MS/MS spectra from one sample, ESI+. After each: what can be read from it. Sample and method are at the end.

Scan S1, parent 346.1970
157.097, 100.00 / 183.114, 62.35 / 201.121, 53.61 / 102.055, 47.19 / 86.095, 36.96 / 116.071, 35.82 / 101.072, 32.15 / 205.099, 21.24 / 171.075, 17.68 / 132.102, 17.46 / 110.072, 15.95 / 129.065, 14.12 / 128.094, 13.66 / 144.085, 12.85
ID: Composition C15H28N3O6+; not identified further. A better scan would help confirm this. Retention 104 s.

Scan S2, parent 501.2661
171.077, 100.00 = C7H11N2O3+ / 143.117, 56.64 = C7H15N2O+ / 225.090, 32.06 / 86.096, 20.87 = C5H12N+ / 187.106, 19.67 / 86.059, 15.84 / 143.081, 15.84 = C6H11N2O2+ / 197.092, 12.67 = C9H13N2O3+ / 171.113, 10.44 = C8H15N2O2+ / 254.112, 10.06 / 197.132, 9.88 = C15H17+ / 367.196, 9.78 = C17H27N4O5+ (C4H10N2O3 lost) / 126.053, 8.86 / 203.119, 8.11
ID: Tentative composition C21H37N6O8+. A better scan would help confirm this. (p = 0.62). Retention 126 s.

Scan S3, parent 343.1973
239.140, 100.00 = C12H19N2O3+ (C3H8N2O2 lost) / 309.146, 99.80 / 229.154, 50.20 = C11H21N2O3+ (C4H6N2O2 lost) / 86.096, 33.06 = C5H12N+ / 127.086, 23.82 = C6H11N2O+ / 84.079, 19.96 / 267.131, 19.74 / 184.111, 19.10 / 129.104, 18.88 / 310.152, 18.57 / 240.147, 17.49 = C12H20N2O3+• / 81.034, 15.34 = C5H5O+ / 183.150, 15.12 / 266.148, 14.27 = C13H20N3O3+ (C2H7NO2 lost)
ID: Tentative composition C15H27N4O5+. A better scan would help confirm this. (p = 0.77). Retention 111 s.

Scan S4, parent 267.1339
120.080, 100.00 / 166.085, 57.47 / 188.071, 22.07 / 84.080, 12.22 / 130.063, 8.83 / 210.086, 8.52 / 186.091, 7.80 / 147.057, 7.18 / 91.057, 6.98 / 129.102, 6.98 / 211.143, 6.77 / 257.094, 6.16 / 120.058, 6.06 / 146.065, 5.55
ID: Tentative composition C13H19N2O4+. Retention 108 s.

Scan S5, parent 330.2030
217.120, 100.00 = C12H15N3O+• / 86.096, 52.59 = C5H12N+ / 116.071, 51.71 = C5H10NO2+ / 186.122, 29.22 / 127.088, 22.77 / 120.080, 20.70 = C8H10N+ / 129.101, 16.88 / 185.166, 14.69 = C10H21N2O+ (C5H7NO4 lost) / 159.091, 14.25 = C10H11N2+ (C5H17NO5 lost) / 295.134, 13.95 / 183.148, 13.22 = C10H19N2O+ (C5H9NO4 lost) / 84.043, 13.07 / 169.104, 11.75 / 187.104, 10.72
ID: Tentative composition C15H28N3O5+. A better scan would help confirm this. (p = 0.83). Retention 109 s.
Candidates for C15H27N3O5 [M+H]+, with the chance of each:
- Ile-Thr-Pro, CCC(C)C(N)C(=O)NC(C(=O)N1CCCC1C(=O)O)C(C)O: 10%
- Ile-Pro-Thr, CCC(C)C(N)C(=O)N1CCCC1C(=O)NC(C(=O)O)C(C)O: 9%
- Leu-Pro-Thr, CC(C)CC(N)C(=O)N1CCCC1C(=O)NC(C(=O)O)C(C)O: 8%
- Leu-Thr-Pro, CC(C)CC(N)C(=O)NC(C(=O)N1CCCC1C(=O)O)C(C)O: 5%
- none of these: 68%

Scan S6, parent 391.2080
230.139, 100.00 = C11H20NO4+ (C6H11NO4 lost) / 309.181, 68.26 = C16H25N2O4+ (CH6O4 lost) / 150.089, 32.52 / 212.128, 22.84 = C11H18NO3+ (C6H13NO5 lost) / 355.183, 21.09 / 216.121, 20.67 / 164.105, 20.48 / 339.188, 18.65 / 130.051, 17.96 / 231.172, 17.09 / 116.070, 16.82 = C5H10NO2+ / 307.162, 15.70 / 86.095, 15.09 / 357.195, 14.29
ID: Ion C17H31N2O8+, likely [M+H]+ of C17H30N2O8; structure open. A better scan would help confirm this. (p = 0.70). Retention 117 s.
Candidates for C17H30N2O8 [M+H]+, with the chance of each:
- CC(C)CC(NCC(=O)C(O)C(O)C(O)CO)C(=O)N1CCCC1C(=O)O (in silico): 8%
- CCC(C)C(NCC(=O)C(O)C(O)C(O)CO)C(=O)N1CCCC1C(=O)O (in silico): 3%
- none of these: 89%

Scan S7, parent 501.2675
171.077, 100.00 = C7H11N2O3+ / 86.096, 52.59 = C5H12N+ / 86.060, 43.87 = C4H8NO+ / 143.080, 35.96 / 373.210, 32.50 / 256.166, 25.37 = C12H22N3O3+ / 284.161, 22.66 = C13H22N3O4+ / 143.119, 20.90 / 187.108, 16.86 = C8H15N2O3+ / 172.080, 12.71 / 207.114, 10.85 / 188.104, 10.53 / 129.103, 10.11 = C6H13N2O+ / 240.134, 9.74 = C11H18N3O3+
ID: Ion C21H37N6O8+, likely [M+H]+ of C21H36N6O8; structure open. (p = 0.89). Retention 132 s.
Candidates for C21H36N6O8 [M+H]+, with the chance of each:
- CCC(C)C(NC(=O)CNC(=O)C1CC(O)CN1C(=O)C(C)NC(=O)CN)C(=O)NC(C)C(=O)O (in silico): 11%
- none of these: 89%

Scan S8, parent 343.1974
239.140, 100.00 = C12H19N2O3+ (C3H8N2O2 lost) / 229.154, 73.24 = C11H21N2O3+ (C4H6N2O2 lost) / 309.144, 58.98 / 125.070, 29.61 = C6H9N2O+ / 267.134, 22.53 = C13H19N2O4+ (C2H8N2O lost) / 86.097, 22.34 = C5H12N+ / 127.086, 18.51 = C6H11N2O+ / 195.081, 17.83 / 81.035, 16.11 / 266.151, 14.10 / 84.081, 11.89 = C5H10N+ / 310.146, 11.60 / 240.140, 10.64 / 132.102, 10.55 = C6H14NO2+
ID: Ion C15H27N4O5+, likely [M+H]+ of C15H26N4O5; structure open. (p = 0.74). Retention 112 s.

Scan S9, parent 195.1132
98.059, 100.00 = C5H8NO+ (C5H7NO lost) / 195.112, 62.16 = C10H15N2O2+ (precursor) / 103.054, 45.07 = C8H7+ (C2H8N2O2 lost) / 135.044, 44.02 = C8H7O2+ (C2H8N2 lost) / 107.048, 41.72 / 120.081, 36.28 = C8H10N+ (C2H5NO2 lost) / 84.083, 21.48 / 104.056, 11.62 / 100.075, 9.33 = C5H10NO+ (C5H5NO lost) / 99.067, 9.16 / 124.112, 8.98 = C8H14N+ (C2HNO2 lost) / 140.001, 8.98 / 133.079, 8.80 / 107.962, 8.45
ID: Tentative composition C10H15N2O2+. (p = 0.86). Retention 114 s.

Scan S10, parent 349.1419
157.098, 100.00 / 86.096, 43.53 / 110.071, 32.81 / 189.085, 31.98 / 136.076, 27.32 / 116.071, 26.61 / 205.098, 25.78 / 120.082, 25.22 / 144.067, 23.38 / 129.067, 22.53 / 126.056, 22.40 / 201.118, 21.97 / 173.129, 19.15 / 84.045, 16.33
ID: Tentative composition C17H21N2O6+. A better scan would help confirm this. Retention 102 s.

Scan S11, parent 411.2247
169.135, 100.00 / 215.141, 80.71 = C13H17N3+• / 367.235, 55.62 = C18H31N4O4+ (CO2 lost) / 197.127, 46.12 / 213.087, 34.45 = C9H13N2O4+ (C10H18N2O2 lost) / 272.161, 30.37 = C12H22N3O4+ (C7H9NO2 lost) / 86.097, 29.52 = C5H12N+ / 338.136, 28.66 = C15H20N3O6+ (C4H11N lost) / 195.077, 28.05 = C9H11N2O3+ / 84.045, 26.93 = C4H6NO+ / 167.081, 24.96 = C8H11N2O2+ / 120.081, 22.63 = C8H10N+ / 127.086, 20.91 = C6H11N2O+ / 155.083, 19.43
ID: Tentative composition C19H31N4O6+. A better scan would help confirm this. (p = 0.78). Retention 175 s.

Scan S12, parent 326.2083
213.123, 100.00 = C10H17N2O3+ (C6H11NO lost) / 116.071, 42.58 = C5H10NO2+ / 86.097, 23.91 = C5H12N+ / 120.080, 14.94 = C8H10N+ / 183.149, 11.85 = C10H19N2O+ (C6H9NO3 lost) / 110.071, 7.57 = C5H8N3+ / 214.131, 6.26 / 277.052, 4.61 / 129.107, 4.57 / 144.078, 4.57 / 84.079, 4.44 / 184.154, 3.77 / 215.130, 3.77 / 87.063, 3.47
ID: [M+H]+ of C16H27N3O4; a weak lead is Ile-Pro-Pro, CCC(C)C(N)C(=O)N1CCCC1C(=O)N1CCCC1C(=O)O or something close to it. Likely class: Polypeptides. (p = 0.51). Retention 130 s.
Candidates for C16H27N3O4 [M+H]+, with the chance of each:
- Leu-Pro-Pro, CC(C)CC(N)C(=O)N1CCCC1C(=O)N1CCCC1C(=O)O: 30%
- Ile-Pro-Pro, CCC(C)C(N)C(=O)N1CCCC1C(=O)N1CCCC1C(=O)O: 30%
- none of these: 40%

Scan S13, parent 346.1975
157.099, 100.00 / 201.124, 83.35 = C9H17N2O3+ (C6H11NO3 lost) / 183.111, 79.39 / 116.071, 58.69 = C5H10NO2+ / 86.097, 37.72 = C5H12N+ / 101.072, 35.42 = C4H9N2O+ / 84.044, 30.25 = C4H6NO+ / 113.070, 25.29 / 110.074, 23.38 / 171.077, 22.66 = C7H11N2O3+ (C8H17NO3 lost) / 118.086, 21.33 = C5H12NO2+ / 127.087, 19.27 = C6H11N2O+ / 102.055, 18.68 = C4H8NO2+ / 129.102, 18.55 = C6H13N2O+
ID: Ion C15H28N3O6+, likely [M+H]+ of C15H27N3O6; structure open. (p = 0.94). Retention 106 s.

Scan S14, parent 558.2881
171.076, 100.00 = C7H11N2O3+ / 284.161, 43.33 / 430.227, 39.97 / 256.161, 33.64 = C7H22N5O5+ / 299.138, 22.47 = C17H19N2O3+ / 257.164, 13.60 / 283.176, 13.20 / 384.221, 13.05 / 86.095, 11.98 / 201.134, 11.71 / 143.116, 11.57 / 540.732, 11.44 / 172.076, 10.90 = C11H10NO+ / 155.082, 10.77 = C7H11N2O2+
ID: Ion C23H40N7O9+, likely [M+H]+ of C23H39N7O9; structure open. A better scan would help confirm this. (p = 0.86). Retention 128 s.

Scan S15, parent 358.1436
86.097, 100.00 = C5H12N+ / 245.112, 75.73 / 116.071, 48.71 = C5H10NO2+ / 127.087, 40.55 = C6H11N2O+ / 155.081, 32.18 = C7H11N2O2+ / 84.044, 27.69 = C4H6NO+ / 171.123, 23.39 / 129.104, 21.89 / 227.108, 21.68 = C10H17N3OS+• / 120.082, 21.24 / 226.119, 18.46 = C10H16N3O3+ (C5H8O2S lost) / 321.132, 18.03 / 154.052, 17.60 / 114.056, 17.38
ID: Tentative composition C15H24N3O5S+. (p = 0.55). Retention 122 s.

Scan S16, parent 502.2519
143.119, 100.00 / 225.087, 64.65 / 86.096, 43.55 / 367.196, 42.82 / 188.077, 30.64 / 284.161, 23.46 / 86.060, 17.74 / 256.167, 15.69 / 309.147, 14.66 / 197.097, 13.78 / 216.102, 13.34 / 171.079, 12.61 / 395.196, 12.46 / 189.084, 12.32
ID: Fragments with one fitting formula: 143.119 C7H15N2O+, 86.096 C5H12N+, 86.060 C4H8NO+. No confident formula. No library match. Retention 115 s.

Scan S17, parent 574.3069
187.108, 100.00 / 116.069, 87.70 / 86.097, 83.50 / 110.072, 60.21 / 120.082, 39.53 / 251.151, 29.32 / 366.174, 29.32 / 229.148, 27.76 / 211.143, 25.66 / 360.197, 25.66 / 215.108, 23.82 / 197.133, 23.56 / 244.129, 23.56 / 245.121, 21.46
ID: Fragments with one fitting formula: 120.082 C8H10N+, 86.097 C5H12N+. No confident formula. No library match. Retention 178 s.

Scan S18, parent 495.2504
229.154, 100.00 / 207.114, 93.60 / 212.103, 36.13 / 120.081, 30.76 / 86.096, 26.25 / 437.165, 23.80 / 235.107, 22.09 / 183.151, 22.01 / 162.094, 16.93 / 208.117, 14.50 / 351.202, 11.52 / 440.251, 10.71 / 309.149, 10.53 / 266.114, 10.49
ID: Fragments with one fitting formula: 120.081 C8H10N+, 86.096 C5H12N+. No confident formula. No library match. Retention 165 s.

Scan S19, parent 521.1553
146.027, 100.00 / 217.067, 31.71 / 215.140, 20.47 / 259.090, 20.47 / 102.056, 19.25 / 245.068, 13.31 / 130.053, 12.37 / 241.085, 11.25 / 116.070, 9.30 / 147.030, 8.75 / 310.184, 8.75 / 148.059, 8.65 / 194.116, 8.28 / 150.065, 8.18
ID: Fragments with one fitting formula: 116.070 C5H10NO2+. No confident formula. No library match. Retention 102 s.

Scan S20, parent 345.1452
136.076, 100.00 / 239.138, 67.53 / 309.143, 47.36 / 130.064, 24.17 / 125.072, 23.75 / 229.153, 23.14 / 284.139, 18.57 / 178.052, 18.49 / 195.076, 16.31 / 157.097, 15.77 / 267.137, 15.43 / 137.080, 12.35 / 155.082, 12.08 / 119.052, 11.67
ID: Tentative composition C18H21N2O5+. Retention 120 s.

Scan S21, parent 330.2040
217.118, 100.00 = C9H17N2O4+ (C6H11NO lost) / 86.097, 63.23 = C5H12N+ / 116.073, 32.52 / 102.054, 19.93 / 169.096, 19.02 = C8H13N2O2+ (C7H15NO3 lost) / 129.103, 18.44 = C6H13N2O+ / 142.085, 12.83 = C7H12NO2+ (C8H16N2O3 lost) / 183.154, 11.68 / 197.130, 11.57 / 187.107, 9.51 = C8H15N2O3+ (C7H13NO2 lost) / 155.083, 9.28 / 141.106, 8.94 / 173.090, 8.82 / 110.068, 8.59
ID: Tentative composition C15H28N3O5+. A better scan would help confirm this. (p = 0.73). Retention 118 s.
Candidates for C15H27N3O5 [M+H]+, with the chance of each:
- Ile-Thr-Pro, CCC(C)C(N)C(=O)NC(C(=O)N1CCCC1C(=O)O)C(C)O: 9%
- Leu-Pro-Thr, CC(C)CC(N)C(=O)N1CCCC1C(=O)NC(C(=O)O)C(C)O: 6%
- Leu-Thr-Pro, CC(C)CC(N)C(=O)NC(C(=O)N1CCCC1C(=O)O)C(C)O: 4%
- Ile-Pro-Thr, CCC(C)C(N)C(=O)N1CCCC1C(=O)NC(C(=O)O)C(C)O: 3%
- none of these: 78%

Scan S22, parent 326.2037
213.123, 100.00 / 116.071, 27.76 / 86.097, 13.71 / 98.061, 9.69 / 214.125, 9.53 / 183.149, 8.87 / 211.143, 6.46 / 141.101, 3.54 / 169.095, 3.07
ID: Fragments with one fitting formula: 116.071 C5H10NO2+, 98.061 C5H8NO+, 86.097 C5H12N+. No confident formula. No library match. Retention 121 s.

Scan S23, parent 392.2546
86.097, 100.00 = C5H12N+ / 199.179, 43.95 / 120.081, 37.16 = C8H10N+ / 159.092, 27.93 = C10H11N2+ / 110.071, 16.25 = C5H8N3+ / 130.065, 15.50 = C9H8N+ / 144.080, 14.01 = C10H10N+ / 170.059, 11.99 = C11H8NO+ / 146.030, 11.79 / 279.173, 10.40 / 349.078, 9.77 / 146.058, 9.02 / 201.126, 8.60 / 129.100, 7.96
ID: Ion C21H34N3O4+, likely [M+H]+ of C21H33N3O4; structure open. (p = 0.76). Retention 168 s.
Candidates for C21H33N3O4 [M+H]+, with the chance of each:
- Leu-Leu-Phe, CC(C)CC(N)C(=O)NC(CC(C)C)C(=O)NC(Cc1ccccc1)C(=O)O: 22%
- Leu-Ile-Phe, CCC(C)C(NC(=O)C(N)CC(C)C)C(=O)NC(Cc1ccccc1)C(=O)O: 8%
- Leu-Phe-Leu, CC(C)CC(N)C(=O)NC(Cc1ccccc1)C(=O)NC(CC(C)C)C(=O)O: 6%
- Ile-Leu-Phe, CCC(C)C(N)C(=O)NC(CC(C)C)C(=O)NC(Cc1ccccc1)C(=O)O: 5%
- Ile-Phe-Leu, CCC(C)C(N)C(=O)NC(Cc1ccccc1)C(=O)NC(CC(C)C)C(=O)O: 4%
- none of these: 55%

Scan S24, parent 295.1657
86.097, 100.00 = C5H12N+ / 120.080, 74.76 = C8H10N+ (C7H13NO4 lost) / 136.074, 24.98 / 166.085, 18.20 / 231.115, 16.08 / 84.044, 15.27 = C4H6NO+ / 110.073, 12.73 / 84.082, 8.49 = C5H10N+ / 113.073, 7.18 / 158.095, 6.53 / 87.099, 6.04 / 182.080, 5.55 = C9H12NO3+ (C6H11NO lost) / 260.200, 5.55 / 119.048, 5.39 = C8H7O+ (C7H16N2O3 lost)
ID: [M+H]+ of C15H22N2O4; a weak lead is H-Leu-Tyr-OH, CC(C)CC(N)C(=O)NC(Cc1ccc(O)cc1)C(=O)O or something close to it. Likely class: Carboxylic acids and derivatives. (p = 0.56). Retention 127 s.
Candidates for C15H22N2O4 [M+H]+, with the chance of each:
- H-Leu-Tyr-OH, CC(C)CC(N)C(=O)NC(Cc1ccc(O)cc1)C(=O)O: 12%
- none of these: 88%

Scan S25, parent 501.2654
171.077, 100.00 = C7H11N2O3+ / 143.081, 45.21 = C6H11N2O2+ / 86.097, 35.23 = C5H12N+ / 86.061, 32.23 = C4H8NO+ / 256.165, 27.25 = C12H22N3O3+ / 187.110, 20.63 = C11H13N3+• / 203.139, 18.09 = C9H19N2O3+ / 284.158, 16.74 / 143.117, 11.14 = C7H15N2O+ / 225.085, 9.89 / 373.210, 9.50 / 299.134, 8.54 = C12H19N4O5+ / 341.178, 8.25 = C10H25N6O7+ (C11H12O lost) / 129.066, 8.20 = C5H9N2O2+
ID: Ion C21H37N6O8+, likely [M+H]+ of C21H36N6O8; structure open. (p = 0.89). Retention 131 s.
Candidates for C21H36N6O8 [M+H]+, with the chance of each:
- CCC(C)C(NC(=O)CNC(=O)C1CC(O)CN1C(=O)C(C)NC(=O)CN)C(=O)NC(C)C(=O)O (in silico): 11%
- none of these: 89%

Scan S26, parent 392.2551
120.081, 100.00 = C8H10N+ / 86.096, 43.19 = C5H12N+ / 233.165, 18.96 = C14H21N2O+ (C7H13NO3 lost) / 279.169, 9.39 = C15H23N2O3+ (C6H11NO lost) / 121.085, 8.91
ID: [M+H]+ of C21H33N3O4; a weak lead is Phe-Leu-Ile, CCC(C)C(NC(=O)C(CC(C)C)NC(=O)C(N)Cc1ccccc1)C(=O)O or something close to it. (p = 0.52). Retention 171 s.

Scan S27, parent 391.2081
230.139, 100.00 = C11H20NO4+ (C6H11NO4 lost) / 309.181, 46.75 = C16H25N2O4+ (CH6O4 lost) / 307.163, 45.14 / 216.124, 27.56 = C10H18NO4+ (C7H13NO4 lost) / 198.112, 23.77 = C10H16NO3+ (C7H15NO5 lost) / 357.200, 21.44 / 212.127, 20.95 = C11H18NO3+ (C6H13NO5 lost) / 86.096, 19.89 = C5H12N+ / 120.081, 19.04 = C8H10N+ / 182.119, 17.57 / 150.091, 16.93 = C9H12NO+ / 231.144, 16.36 / 116.072, 15.44 / 355.188, 13.76 = C17H27N2O6+ (2 H2O lost)
ID: Tentative composition C17H31N2O8+. A better scan would help confirm this. (p = 0.68). Retention 118 s.
Candidates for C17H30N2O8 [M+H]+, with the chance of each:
- CC(C)CC(NCC(=O)C(O)C(O)C(O)CO)C(=O)N1CCCC1C(=O)O (in silico): 8%
- CCC(C)C(NCC(=O)C(O)C(O)C(O)CO)C(=O)N1CCCC1C(=O)O (in silico): 3%
- none of these: 89%

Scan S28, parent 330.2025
217.118, 100.00 = C9H17N2O4+ (C6H11NO lost) / 86.096, 64.65 = C5H12N+ / 186.124, 44.36 = C8H16N3O2+ (C7H12O3 lost) / 116.071, 37.30 = C5H10NO2+ / 84.081, 28.74 = C5H10N+ / 141.101, 18.76 / 120.065, 16.59 = C4H10NO3+ / 84.046, 14.21 / 173.093, 13.45 / 185.165, 12.15 = C10H21N2O+ (C5H7NO4 lost) / 102.056, 10.85 = C4H8NO2+ / 183.147, 9.76 / 100.076, 9.22 = C5H10NO+ / 211.145, 9.22 = C11H19N2O2+ (C4H9NO3 lost)
ID: Tentative composition C15H28N3O5+. (p = 0.85). Retention 110 s.
Candidates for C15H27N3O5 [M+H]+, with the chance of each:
- Ile-Thr-Pro, CCC(C)C(N)C(=O)NC(C(=O)N1CCCC1C(=O)O)C(C)O: 15%
- Ile-Pro-Thr, CCC(C)C(N)C(=O)N1CCCC1C(=O)NC(C(=O)O)C(C)O: 12%
- Leu-Pro-Thr, CC(C)CC(N)C(=O)N1CCCC1C(=O)NC(C(=O)O)C(C)O: 11%
- Leu-Thr-Pro, CC(C)CC(N)C(=O)NC(C(=O)N1CCCC1C(=O)O)C(C)O: 7%
- none of these: 55%

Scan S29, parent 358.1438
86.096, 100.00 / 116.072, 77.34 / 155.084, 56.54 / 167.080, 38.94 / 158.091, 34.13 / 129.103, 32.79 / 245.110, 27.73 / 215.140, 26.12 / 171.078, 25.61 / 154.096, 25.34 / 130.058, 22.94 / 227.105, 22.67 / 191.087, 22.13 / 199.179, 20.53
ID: Fragments with one fitting formula: 129.103 C6H13N2O+, 86.096 C5H12N+. No confident formula. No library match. Retention 124 s.

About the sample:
Organism or sample type: Prevotella nigrescens
Acquired on: maXis
Medium: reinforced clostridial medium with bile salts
Material: bacterial culture
Strain: Prevotella nigrescens CC14M
Method: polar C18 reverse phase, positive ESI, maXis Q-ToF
Extract: methanol
Time: 72 h anaerobic incubation
Study: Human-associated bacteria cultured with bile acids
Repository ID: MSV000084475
